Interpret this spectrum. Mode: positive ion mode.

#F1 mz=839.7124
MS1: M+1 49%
81.0706 8 C6H9+
95.0861 13 C7H11+
96.9645 18
109.1017 10 C8H13+
226.9521 10
563.5045 10
566.4859 10
585.4868 9 C36H66NaO4+
597.4886 8 C37H66NaO4+
839.7111 100 C52H96NaO6+ precursor
Best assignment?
Best ion formula, uncertain: C52H96NaO6+. Likely class: Glycerolipids. tR 20.4 min. Energy setting: 27.5.

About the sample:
Organism or sample type: Homo sapiens
Acquired on: Thermo Q Exactive Orbitrap
Material: adipose tissue
Clinical group: healthy
Extract: acetonitrile phase (polar lipids)
Sample metadata: chromatography: Reversed phase; Thermo Accucore C18 (150 x 2.1mm,2.6um); extraction phase: ACN; sample source: Gluteal WAT
Data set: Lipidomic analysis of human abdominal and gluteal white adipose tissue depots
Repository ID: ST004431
